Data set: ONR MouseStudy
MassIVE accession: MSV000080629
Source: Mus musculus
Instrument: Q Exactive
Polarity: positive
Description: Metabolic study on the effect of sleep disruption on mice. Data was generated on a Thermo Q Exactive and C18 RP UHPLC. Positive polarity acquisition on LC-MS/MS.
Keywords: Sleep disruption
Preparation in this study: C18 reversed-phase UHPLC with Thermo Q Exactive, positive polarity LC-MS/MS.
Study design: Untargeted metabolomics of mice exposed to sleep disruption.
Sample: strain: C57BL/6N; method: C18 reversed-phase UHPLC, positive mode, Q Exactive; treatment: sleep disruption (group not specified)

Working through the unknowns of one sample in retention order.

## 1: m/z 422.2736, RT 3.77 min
m_z:217.1435, abundance:999, ion:C11H21O4+
m_z:125.0961, abundance:896, ion:C8H13O+
m_z:245.1382, abundance:832, ion:C12H21O5+
m_z:189.1121, abundance:820, ion:C9H17O4+
m_z:387.2383, abundance:714, ion:C20H35O7+
m_z:97.1012, abundance:639, ion:C7H13+
m_z:227.1277, abundance:383, ion:C12H19O4+
m_z:83.0856, abundance:234, ion:C6H11+
m_z:107.0855, abundance:231, ion:C8H11+
m_z:369.2273, abundance:196, ion:C20H33O6+
m_z:67.0546, abundance:196, ion:C5H7+
m_z:171.1019, abundance:187, ion:C9H15O3+
m_z:388.2416, abundance:182
m_z:55.0547, abundance:178, ion:C4H7+
m_z:79.0544, abundance:164, ion:C6H7+
m_z:81.0700, abundance:153, ion:C6H9+
m_z:143.1068, abundance:148, ion:C8H15O2+
m_z:335.1823, abundance:143
m_z:109.1013, abundance:136, ion:C8H13+
m_z:246.1413, abundance:125
m_z:218.1472, abundance:124
m_z:295.1507, abundance:120
m_z:95.0855, abundance:103, ion:C7H11+
m_z:190.1157, abundance:92
m_z:153.0911, abundance:92, ion:C9H13O2+
m_z:93.0700, abundance:86, ion:C7H9+
m_z:135.0804, abundance:79, ion:C9H11O+
m_z:99.0805, abundance:77, ion:C6H11O+
m_z:126.0994, abundance:76
m_z:69.0702, abundance:75, ion:C5H9+
m_z:173.1175, abundance:75, ion:C9H17O3+
m_z:57.0339, abundance:74, ion:C3H5O+
m_z:370.2314, abundance:68
m_z:133.1008, abundance:63, ion:C10H13+
m_z:69.0338, abundance:60, ion:C4H5O+
m_z:155.1065, abundance:58, ion:C9H15O2+
Annotation: Tentative composition C20H40NO8+.

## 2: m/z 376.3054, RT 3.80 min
m_z:95.0855, abundance:999, ion:C7H11+
m_z:151.0753, abundance:723, ion:C9H11O2+
m_z:123.0805, abundance:657, ion:C8H11O+
m_z:107.0855, abundance:624, ion:C8H11+
m_z:134.0963, abundance:624
m_z:109.1011, abundance:617, ion:C8H13+
m_z:67.0546, abundance:585, ion:C5H7+
m_z:81.0700, abundance:575, ion:C6H9+
m_z:171.1021, abundance:529, ion:C9H15O3+
m_z:125.0960, abundance:525, ion:C8H13O+
m_z:93.0698, abundance:500, ion:C7H9+
m_z:169.0862, abundance:467, ion:C9H13O3+
m_z:357.2039, abundance:462
m_z:105.0700, abundance:457, ion:C8H9+
m_z:155.1068, abundance:453, ion:C9H15O2+
m_z:173.1179, abundance:437, ion:C9H17O3+
m_z:133.1011, abundance:410, ion:C10H13+
m_z:97.0648, abundance:408, ion:C6H9O+
m_z:79.0545, abundance:386, ion:C6H7+
m_z:83.0858, abundance:384, ion:C6H11+
m_z:135.0805, abundance:381, ion:C9H11O+
m_z:153.0910, abundance:367, ion:C9H13O2+
m_z:69.0702, abundance:365, ion:C5H9+
m_z:99.0804, abundance:355, ion:C6H11O+
m_z:119.0857, abundance:353, ion:C9H11+
m_z:97.1013, abundance:345, ion:C7H13+
m_z:137.0600, abundance:331, ion:C8H9O2+
m_z:135.0441, abundance:322, ion:C8H7O2+
m_z:167.0706, abundance:320, ion:C9H11O3+
m_z:121.0650, abundance:313, ion:C8H9O+
m_z:121.1007, abundance:311, ion:C9H13+
m_z:95.0490, abundance:303, ion:C6H7O+
m_z:225.0928, abundance:302
m_z:161.0958, abundance:301, ion:C11H13O+
m_z:341.1992, abundance:300
m_z:131.0855, abundance:300, ion:C10H11+
Annotation: Tentative composition C20H42NO5+. A better scan would help confirm this. Confidence 0.70.

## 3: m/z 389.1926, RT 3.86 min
m_z:389.1918, abundance:999, ion:precursor
m_z:345.2038, abundance:283, ion:C19H30NaO4+
m_z:343.1883, abundance:222, ion:C19H28NaO4+
m_z:95.0855, abundance:164, ion:C7H11+
m_z:81.0700, abundance:144, ion:C6H9+
m_z:167.0702, abundance:133, ion:C9H11O3+
m_z:93.0700, abundance:131, ion:C7H9+
m_z:133.1011, abundance:125, ion:C10H13+
m_z:291.1949, abundance:120, ion:C18H27O3+
m_z:109.1011, abundance:114, ion:C8H13+
m_z:151.0754, abundance:106, ion:C9H11O2+
m_z:346.2063, abundance:102
m_z:67.0546, abundance:101, ion:C5H7+
m_z:107.0855, abundance:94, ion:C8H11+
m_z:119.0856, abundance:94, ion:C9H11+
m_z:125.0959, abundance:88, ion:C8H13O+
m_z:123.0803, abundance:88, ion:C8H11O+
m_z:371.1830, abundance:87, ion:C20H28NaO5+
m_z:79.0544, abundance:85, ion:C6H7+
m_z:137.0596, abundance:83, ion:C8H9O2+
m_z:137.0961, abundance:82, ion:C9H13O+
m_z:99.0804, abundance:82, ion:C6H11O+
m_z:121.1012, abundance:80, ion:C9H13+
m_z:151.1116, abundance:78, ion:C10H15O+
m_z:169.0862, abundance:77, ion:C9H13O3+
m_z:105.0698, abundance:77, ion:C8H9+
m_z:135.0802, abundance:75, ion:C9H11O+
m_z:153.0909, abundance:75, ion:C9H13O2+
m_z:155.1068, abundance:74, ion:C9H15O2+
m_z:97.0649, abundance:72, ion:C6H9O+
m_z:69.0702, abundance:71, ion:C5H9+
m_z:71.0494, abundance:71, ion:C4H7O+
m_z:149.0960, abundance:70, ion:C10H13O+
m_z:107.0491, abundance:70, ion:C7H7O+
m_z:139.0755, abundance:70, ion:C8H11O2+
m_z:167.1066, abundance:68, ion:C10H15O2+
Annotation: Tentative composition C20H30NaO6+. Confidence 0.82.

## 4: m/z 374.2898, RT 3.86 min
m_z:275.2000, abundance:999, ion:C18H27O2+
m_z:107.0491, abundance:676, ion:C7H7O+
m_z:355.1879, abundance:568
m_z:95.0855, abundance:510, ion:C7H11+
m_z:81.0700, abundance:451, ion:C6H9+
m_z:119.0855, abundance:377, ion:C9H11+
m_z:107.0854, abundance:361, ion:C8H11+
m_z:133.1012, abundance:357, ion:C10H13+
m_z:93.0699, abundance:347, ion:C7H9+
m_z:97.0647, abundance:312, ion:C6H9O+
m_z:105.0700, abundance:311, ion:C8H9+
m_z:109.1011, abundance:308, ion:C8H13+
m_z:121.1011, abundance:273, ion:C9H13+
m_z:276.2034, abundance:262
m_z:79.0544, abundance:248, ion:C6H7+
m_z:125.0961, abundance:246, ion:C8H13O+
m_z:147.1168, abundance:245, ion:C11H15+
m_z:67.0546, abundance:235, ion:C5H7+
m_z:137.0596, abundance:224, ion:C8H9O2+
m_z:147.0802, abundance:224, ion:C10H11O+
m_z:58.0656, abundance:223, ion:C3H8N+
m_z:151.0755, abundance:221, ion:C9H11O2+
m_z:99.0804, abundance:215, ion:C6H11O+
m_z:91.0543, abundance:213, ion:C7H7+
m_z:167.0704, abundance:211, ion:C9H11O3+
m_z:69.0703, abundance:210, ion:C5H9+
m_z:111.0804, abundance:205, ion:C7H11O+
m_z:137.0960, abundance:202, ion:C9H13O+
m_z:83.0856, abundance:200, ion:C6H11+
m_z:113.0598, abundance:199, ion:C6H9O2+
m_z:55.0548, abundance:195, ion:C4H7+
m_z:145.1012, abundance:194, ion:C11H13+
m_z:315.1943, abundance:185
m_z:105.0334, abundance:181, ion:C7H5O+
m_z:131.0855, abundance:181, ion:C10H11+
m_z:293.2108, abundance:178, ion:C18H29O3+
Annotation: Tentative composition C20H40NO5+. Confidence 0.86.
Possible structures for C20H36O5 [M+NH4]+ (probability): PGF1alpha (LMFA03010137), CCCCCC(O)C=CC1C(O)CC(O)C1CCCCCCC(=O)O (10%) | something else (90%)

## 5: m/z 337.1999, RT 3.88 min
m_z:273.2207, abundance:999
m_z:127.0753, abundance:934, ion:C7H11O2+
m_z:319.2262, abundance:838
m_z:301.2147, abundance:830
m_z:337.1996, abundance:731, ion:precursor
m_z:99.0804, abundance:462, ion:C6H11O+
m_z:255.2103, abundance:458
m_z:273.1848, abundance:405, ion:C18H25O2+
m_z:109.1012, abundance:370, ion:C8H13+
m_z:173.1324, abundance:340, ion:C13H17+
m_z:107.0855, abundance:308, ion:C8H11+
m_z:133.1011, abundance:305, ion:C10H13+
m_z:147.1167, abundance:281, ion:C11H15+
m_z:274.2240, abundance:274
m_z:320.2294, abundance:264
m_z:302.2183, abundance:259
m_z:159.1168, abundance:251, ion:C12H15+
m_z:95.0855, abundance:249, ion:C7H11+
m_z:203.1796, abundance:246, ion:C15H23+
m_z:81.0700, abundance:243, ion:C6H9+
m_z:123.1167, abundance:239, ion:C9H15+
m_z:245.1899, abundance:235, ion:C17H25O+
m_z:193.1223, abundance:233, ion:C12H17O2+
m_z:121.1011, abundance:205, ion:C9H13+
m_z:227.1795, abundance:187, ion:C17H23+
m_z:291.1948, abundance:185, ion:C18H27O3+
m_z:145.1011, abundance:183, ion:C11H13+
m_z:163.1118, abundance:182, ion:C11H15O+
m_z:167.1066, abundance:176, ion:C10H15O2+
m_z:85.0649, abundance:166, ion:C5H9O+
m_z:151.1115, abundance:165, ion:C10H15O+
m_z:105.0699, abundance:164, ion:C8H9+
m_z:93.0700, abundance:160, ion:C7H9+
m_z:319.1898, abundance:156, ion:C19H27O4+
m_z:199.1477, abundance:150, ion:C15H19+
m_z:171.1167, abundance:148, ion:C13H15+
Annotation: Ion formula C19H29O5+; adduct and structure open. Another ion of the same compound would help confirm this. Confidence 0.94.

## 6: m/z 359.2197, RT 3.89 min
m_z:359.2198, abundance:999, ion:precursor
m_z:341.2087, abundance:685, ion:C20H30NaO3+
m_z:95.0855, abundance:199, ion:C7H11+
m_z:273.2210, abundance:185, ion:C19H29O+
m_z:139.0752, abundance:169, ion:C8H11O2+
m_z:81.0700, abundance:169, ion:C6H9+
m_z:342.2120, abundance:167
m_z:105.0699, abundance:162, ion:C8H9+
m_z:123.0804, abundance:161, ion:C8H11O+
m_z:137.0596, abundance:159, ion:C8H9O2+
m_z:125.0960, abundance:156, ion:C8H13O+
m_z:107.0855, abundance:152, ion:C8H11+
m_z:93.0698, abundance:151, ion:C7H9+
m_z:323.1974, abundance:148
m_z:203.1794, abundance:147, ion:C15H23+
m_z:67.0546, abundance:144, ion:C5H7+
m_z:151.0754, abundance:140, ion:C9H11O2+
m_z:109.1011, abundance:133, ion:C8H13+
m_z:291.1948, abundance:132
m_z:79.0544, abundance:123, ion:C6H7+
m_z:99.0804, abundance:119, ion:C6H11O+
m_z:319.2260, abundance:114
m_z:97.0647, abundance:112, ion:C6H9O+
m_z:189.1120, abundance:99, ion:C9H17O4+
m_z:97.1012, abundance:99, ion:C7H13+
m_z:133.1011, abundance:97, ion:C10H13+
m_z:135.0804, abundance:97, ion:C9H11O+
m_z:169.0862, abundance:96, ion:C9H13O3+
m_z:107.0491, abundance:91, ion:C7H7O+
m_z:167.0703, abundance:87, ion:C9H11O3+
m_z:71.0858, abundance:87, ion:C5H11+
m_z:153.0909, abundance:86, ion:C9H13O2+
m_z:277.1796, abundance:86, ion:C17H25O3+
m_z:91.0542, abundance:83, ion:C7H7+
m_z:119.0856, abundance:81, ion:C9H11+
m_z:71.0495, abundance:81, ion:C4H7O+
Annotation: Tentative composition C20H32NaO4+. A better scan would help confirm this. Confidence 0.81.

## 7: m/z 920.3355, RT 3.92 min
m_z:167.0703, abundance:999, ion:C9H11O3+
m_z:121.0284, abundance:805, ion:C7H5O2+
m_z:245.0806, abundance:436, ion:C14H13O4+
m_z:417.1536, abundance:222, ion:C22H25O8+
m_z:191.0702, abundance:199, ion:C11H11O3+
m_z:181.0497, abundance:158, ion:C9H9O4+
m_z:399.1439, abundance:150, ion:C22H23O7+
m_z:137.0599, abundance:126, ion:C8H9O2+
m_z:107.0492, abundance:112, ion:C7H7O+
m_z:263.0917, abundance:96, ion:C14H15O5+
m_z:168.0736, abundance:80
m_z:235.0967, abundance:72, ion:C13H15O4+
m_z:367.1170, abundance:72, ion:C21H19O6+
m_z:381.1340, abundance:72, ion:C22H21O6+
m_z:349.1077, abundance:67, ion:C21H17O5+
m_z:233.0797, abundance:65, ion:C13H13O4+
m_z:337.1071, abundance:58, ion:C20H17O5+
m_z:161.0600, abundance:57, ion:C10H9O2+
m_z:369.1331, abundance:51, ion:C21H21O6+
m_z:246.0847, abundance:49
m_z:339.1230, abundance:44, ion:C20H19O5+
m_z:131.0491, abundance:43, ion:C9H7O+
m_z:207.0653, abundance:41, ion:C11H11O4+
m_z:122.0317, abundance:39
m_z:217.0862, abundance:39
m_z:335.0900, abundance:38
m_z:307.0960, abundance:35
m_z:173.0596, abundance:35
m_z:370.1364, abundance:35
m_z:418.1570, abundance:34
m_z:179.0704, abundance:34
m_z:175.0752, abundance:34
m_z:368.1237, abundance:33
m_z:187.0759, abundance:32
Annotation: Ion C47H54NO18+, likely [M+NH4]+ of C47H50O18; structure open. Confidence 0.77.

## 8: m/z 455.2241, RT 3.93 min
m_z:455.2245, abundance:999, ion:precursor
m_z:211.0941, abundance:259, ion:C9H16NaO4+
m_z:267.1200, abundance:212, ion:C12H20NaO5+
m_z:125.0960, abundance:70, ion:C8H13O+
m_z:189.1121, abundance:68, ion:C9H17O4+
m_z:245.1382, abundance:62, ion:C12H21O5+
m_z:97.1012, abundance:36, ion:C7H13+
m_z:268.1230, abundance:25
m_z:83.0857, abundance:25, ion:C6H11+
m_z:212.0975, abundance:24
m_z:171.1017, abundance:23, ion:C9H15O3+
m_z:297.1841, abundance:18
m_z:107.0855, abundance:18, ion:C8H11+
m_z:381.1894, abundance:16
m_z:67.0546, abundance:12, ion:C5H7+
m_z:409.2553, abundance:11
m_z:81.0700, abundance:11, ion:C6H9+
m_z:93.0698, abundance:11, ion:C7H9+
m_z:133.1010, abundance:11, ion:C10H13+
m_z:55.0547, abundance:11, ion:C4H7+
m_z:121.1012, abundance:9
m_z:135.0806, abundance:9
m_z:246.1419, abundance:8
m_z:153.0906, abundance:8
m_z:91.0544, abundance:8
m_z:111.0807, abundance:8
m_z:95.0856, abundance:8
m_z:149.0963, abundance:8
m_z:119.0855, abundance:8
Annotation: Tentative composition C21H36NaO9+.

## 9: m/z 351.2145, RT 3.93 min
m_z:351.2145, abundance:999, ion:precursor
m_z:297.1842, abundance:714, ion:C20H25O2+
m_z:315.1951, abundance:345, ion:C20H27O3+
m_z:269.1897, abundance:298, ion:C19H25O+
m_z:298.1877, abundance:210
m_z:287.1998, abundance:196, ion:C19H27O2+
m_z:333.2056, abundance:189, ion:C20H29O4+
m_z:251.1797, abundance:127, ion:C19H23+
m_z:316.1986, abundance:116
m_z:270.1931, abundance:84
m_z:211.1481, abundance:80
m_z:95.0856, abundance:73, ion:C7H11+
m_z:317.2101, abundance:70
m_z:241.1950, abundance:69, ion:C18H25+
m_z:145.1012, abundance:69, ion:C11H13+
m_z:259.2056, abundance:62, ion:C18H27O+
m_z:121.1011, abundance:60, ion:C9H13+
m_z:107.0855, abundance:60, ion:C8H11+
m_z:199.1482, abundance:59, ion:C15H19+
m_z:133.1011, abundance:58, ion:C10H13+
m_z:271.2045, abundance:57, ion:C19H27O+
m_z:109.1013, abundance:53, ion:C8H13+
m_z:217.1588, abundance:51, ion:C15H21O+
m_z:93.0699, abundance:50, ion:C7H9+
m_z:173.1326, abundance:49, ion:C13H17+
m_z:288.2029, abundance:48
m_z:195.1166, abundance:47
m_z:119.0855, abundance:47, ion:C9H11+
m_z:334.2083, abundance:47
m_z:157.1012, abundance:45, ion:C12H13+
m_z:147.1167, abundance:44, ion:C11H15+
m_z:81.0701, abundance:44, ion:C6H9+
m_z:289.1791, abundance:44, ion:C18H25O3+
m_z:105.0699, abundance:42, ion:C8H9+
m_z:159.1169, abundance:42, ion:C12H15+
m_z:252.1828, abundance:40
Annotation: Ion C20H31O5+, likely [M+H]+ of C20H30O5; structure open. Confidence 0.86.

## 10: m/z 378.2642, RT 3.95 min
m_z:297.1842, abundance:999, ion:C20H25O2+
m_z:315.1951, abundance:725, ion:C20H27O3+
m_z:269.1898, abundance:290, ion:C19H25O+
m_z:298.1876, abundance:252
m_z:316.1985, abundance:193
m_z:251.1795, abundance:152, ion:C19H23+
m_z:211.1485, abundance:89
m_z:270.1933, abundance:73
m_z:195.1170, abundance:58, ion:C15H15+
m_z:81.0701, abundance:52, ion:C6H9+
m_z:95.0856, abundance:50, ion:C7H11+
m_z:360.2537, abundance:46, ion:C22H34NO3+
m_z:337.1773, abundance:46
m_z:125.0962, abundance:42, ion:C8H13O+
m_z:157.1013, abundance:40, ion:C12H13+
m_z:107.0856, abundance:40
m_z:252.1827, abundance:39
m_z:333.2042, abundance:37
m_z:109.1011, abundance:33
m_z:67.0546, abundance:33
m_z:361.2002, abundance:32
m_z:93.0700, abundance:30
Annotation: Tentative composition C22H36NO4+. Confidence 0.61.

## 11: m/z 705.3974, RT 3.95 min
m_z:373.1987, abundance:999
m_z:355.1881, abundance:556, ion:C20H28NaO4+
m_z:337.1770, abundance:262, ion:C20H26NaO3+
m_z:374.2020, abundance:211
m_z:356.1916, abundance:110
m_z:338.1801, abundance:61
m_z:213.0911, abundance:38
m_z:107.0491, abundance:36
Annotation: Tentative composition C40H58NaO9+. Another ion of the same compound would help confirm this. Confidence 0.79.

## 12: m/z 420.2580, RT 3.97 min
m_z:227.1278, abundance:999, ion:C12H19O4+
m_z:95.0855, abundance:979, ion:C7H11+
m_z:385.2224, abundance:895, ion:C20H33O7+
m_z:245.1382, abundance:762, ion:C12H21O5+
m_z:215.1279, abundance:675, ion:C11H19O4+
m_z:189.1120, abundance:561, ion:C9H17O4+
m_z:125.0961, abundance:558, ion:C8H13O+
m_z:213.1121, abundance:483, ion:C11H17O4+
m_z:109.1013, abundance:455, ion:C8H13+
m_z:229.1432, abundance:432, ion:C12H21O4+
m_z:231.1227, abundance:400, ion:C11H19O5+
m_z:97.1012, abundance:339, ion:C7H13+
m_z:83.0857, abundance:325, ion:C6H11+
m_z:67.0546, abundance:321, ion:C5H7+
m_z:386.2252, abundance:253
m_z:175.0967, abundance:242, ion:C8H15O4+
m_z:173.1174, abundance:230, ion:C9H17O3+
m_z:159.1019, abundance:205, ion:C8H15O3+
m_z:111.0804, abundance:192, ion:C7H11O+
m_z:107.0855, abundance:166, ion:C8H11+
m_z:81.0701, abundance:157, ion:C6H9+
m_z:93.0700, abundance:155, ion:C7H9+
m_z:55.0548, abundance:150, ion:C4H7+
m_z:141.0908, abundance:137, ion:C8H13O2+
m_z:228.1309, abundance:134
m_z:171.1016, abundance:133, ion:C9H15O3+
m_z:121.1013, abundance:122, ion:C9H13+
m_z:157.0861, abundance:117, ion:C8H13O3+
m_z:155.1068, abundance:117, ion:C9H15O2+
m_z:246.1419, abundance:107
m_z:119.0857, abundance:99, ion:C9H11+
m_z:216.1312, abundance:99
m_z:135.0803, abundance:95, ion:C9H11O+
m_z:79.0544, abundance:94, ion:C6H7+
m_z:375.1546, abundance:93
m_z:149.0961, abundance:93, ion:C10H13O+
Annotation: Tentative composition C20H38NO8+.

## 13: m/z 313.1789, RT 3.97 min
m_z:313.1791, abundance:999, ion:precursor
m_z:159.0805, abundance:788, ion:C11H11O+
m_z:185.0961, abundance:590, ion:C13H13O+
m_z:267.1739, abundance:120, ion:C19H23O+
m_z:160.0838, abundance:92
m_z:186.0994, abundance:89
m_z:211.1117, abundance:79, ion:C15H15O+
m_z:157.1013, abundance:66, ion:C12H13+
m_z:197.0960, abundance:64, ion:C14H13O+
m_z:145.0648, abundance:57, ion:C10H9O+
m_z:252.1507, abundance:45
m_z:268.1777, abundance:30
m_z:95.0856, abundance:25
m_z:107.0855, abundance:24
Annotation: Ion C20H25O3+, likely [M+H]+ of C20H24O3; structure open. Class: Prenol lipids. Confidence 0.82.
Possible structures (probability): C=C(C)c1ccc2c(c1)C(=O)CC1C(C)(C(=O)O)CCCC21C as [M+H]+ (in silico) (9%) | 15-Hydroxy-7-oxodehydroabietic acid, CC(C)(O)c1ccc2c(c1)C(=O)CC1C(C)(C(=O)O)CCCC21C as [M+H-H2O]+ (8%) | something else (83%)

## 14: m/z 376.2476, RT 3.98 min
m_z:331.1898, abundance:999, ion:C20H27O4+
m_z:137.0961, abundance:819, ion:C9H13O+
m_z:167.1067, abundance:770, ion:C10H15O2+
m_z:107.0855, abundance:652, ion:C8H11+
m_z:151.0754, abundance:647, ion:C9H11O2+
m_z:123.0804, abundance:532, ion:C8H11O+
m_z:95.0855, abundance:497, ion:C7H11+
m_z:109.1012, abundance:417, ion:C8H13+
m_z:203.1066, abundance:411, ion:C13H15O2+
m_z:81.0701, abundance:370, ion:C6H9+
m_z:169.0863, abundance:344, ion:C9H13O3+
m_z:332.1935, abundance:300
m_z:67.0545, abundance:295, ion:C5H7+
m_z:187.0969, abundance:291, ion:C9H15O4+
m_z:189.1124, abundance:290, ion:C9H17O4+
m_z:125.0961, abundance:288, ion:C8H13O+
m_z:93.0700, abundance:285, ion:C7H9+
m_z:155.1065, abundance:274, ion:C9H15O2+
m_z:99.0804, abundance:232, ion:C6H11O+
m_z:95.0491, abundance:221, ion:C6H7O+
m_z:71.0858, abundance:210, ion:C5H11+
m_z:81.0336, abundance:210, ion:C5H5O+
m_z:79.0544, abundance:204, ion:C6H7+
m_z:119.0855, abundance:201, ion:C9H11+
m_z:121.1011, abundance:194, ion:C9H13+
m_z:315.1591, abundance:192
m_z:313.1770, abundance:191
m_z:122.0601, abundance:190
m_z:105.0700, abundance:180, ion:C8H9+
m_z:133.1010, abundance:178, ion:C10H13+
m_z:83.0858, abundance:177, ion:C6H11+
m_z:97.1013, abundance:177, ion:C7H13+
m_z:141.0908, abundance:174, ion:C8H13O2+
m_z:149.0961, abundance:174, ion:C10H13O+
m_z:69.0702, abundance:172, ion:C5H9+
m_z:151.1118, abundance:170, ion:C10H15O+
Annotation: Ion C22H34NO4+, likely [M+NH4]+ of C22H30O4; structure open. Confidence 0.82.

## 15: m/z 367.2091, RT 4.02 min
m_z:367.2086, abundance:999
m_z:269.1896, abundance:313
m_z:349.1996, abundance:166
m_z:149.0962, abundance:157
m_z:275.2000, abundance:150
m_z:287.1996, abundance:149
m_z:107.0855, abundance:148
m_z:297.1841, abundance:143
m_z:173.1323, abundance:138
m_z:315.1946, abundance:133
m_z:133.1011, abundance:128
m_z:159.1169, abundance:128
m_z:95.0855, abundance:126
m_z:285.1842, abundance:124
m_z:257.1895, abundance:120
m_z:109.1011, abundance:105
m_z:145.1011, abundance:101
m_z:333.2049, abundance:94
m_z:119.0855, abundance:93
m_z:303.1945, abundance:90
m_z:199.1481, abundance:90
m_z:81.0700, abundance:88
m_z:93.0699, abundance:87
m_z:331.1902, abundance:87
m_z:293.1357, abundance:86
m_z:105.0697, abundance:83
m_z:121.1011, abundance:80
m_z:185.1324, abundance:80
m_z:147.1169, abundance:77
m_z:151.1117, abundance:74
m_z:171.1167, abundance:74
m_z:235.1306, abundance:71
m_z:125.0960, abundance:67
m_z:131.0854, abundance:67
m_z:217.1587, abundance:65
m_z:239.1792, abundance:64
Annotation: Mass differences fit H2O to 349.1996, CH2O2 + H2O to 303.1945. Tentative formulas, best first: C20H31O6+, score 0.79. Under C20H31O6+: peaks explained: 349.1996 C20H29O5+, 331.1902 C20H27O4+, 303.1945 C19H27O3+, 287.1996 C19H27O2+, 285.1842 C19H25O2+, 275.2000 C18H27O2+, 269.1896 C19H25O+, 257.1895 C18H25O+, 239.1792 C18H23+, 217.1587 C15H21O+, 199.1481 C15H19+, 185.1324 C14H17+, 173.1323 C13H17+, 171.1167 C13H15+, 159.1169 C12H15+, 151.1117 C10H15O+, 149.0962 C10H13O+, 147.1169 C11H15+, 145.1011 C11H13+, 133.1011 C10H13+, 131.0854 C10H11+, 125.0960 C8H13O+, 121.1011 C9H13+, 119.0855 C9H11+, 109.1011 C8H13+, 107.0855 C8H11+, 105.0697 C8H9+, 95.0855 C7H11+, 93.0699 C7H9+, 81.0700 C6H9+. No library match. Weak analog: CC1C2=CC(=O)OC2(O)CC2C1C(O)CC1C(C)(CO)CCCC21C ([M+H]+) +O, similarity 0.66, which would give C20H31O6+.

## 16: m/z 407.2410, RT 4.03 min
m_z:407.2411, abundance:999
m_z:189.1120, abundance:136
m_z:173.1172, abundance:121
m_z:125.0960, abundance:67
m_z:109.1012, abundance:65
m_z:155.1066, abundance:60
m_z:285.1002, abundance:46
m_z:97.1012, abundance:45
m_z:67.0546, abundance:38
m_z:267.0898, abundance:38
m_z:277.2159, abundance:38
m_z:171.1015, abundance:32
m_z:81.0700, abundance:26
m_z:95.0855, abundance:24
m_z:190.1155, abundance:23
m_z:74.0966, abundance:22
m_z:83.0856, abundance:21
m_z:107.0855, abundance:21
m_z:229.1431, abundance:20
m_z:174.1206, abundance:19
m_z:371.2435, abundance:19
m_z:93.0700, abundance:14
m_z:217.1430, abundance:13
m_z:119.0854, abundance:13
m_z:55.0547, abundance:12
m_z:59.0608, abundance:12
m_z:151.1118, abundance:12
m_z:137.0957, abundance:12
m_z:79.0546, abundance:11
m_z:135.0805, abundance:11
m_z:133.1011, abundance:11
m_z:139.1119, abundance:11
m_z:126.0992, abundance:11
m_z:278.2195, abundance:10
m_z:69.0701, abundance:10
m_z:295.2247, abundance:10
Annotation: Small ions: 139.1119 C9H15O+, 133.1011 C10H13+, 119.0854 C9H11+, 109.1012 C8H13+, 107.0855 C8H11+, 97.1012 C7H13+, 95.0855 C7H11+, 93.0700 C7H9+, 83.0856 C6H11+, 81.0700 C6H9+, 79.0546 C6H7+, 74.0966 C4H12N+, 69.0701 C5H9+, 67.0546 C5H7+, 59.0608 C2H7N2+, 55.0547 C4H7+. No formula scored well. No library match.
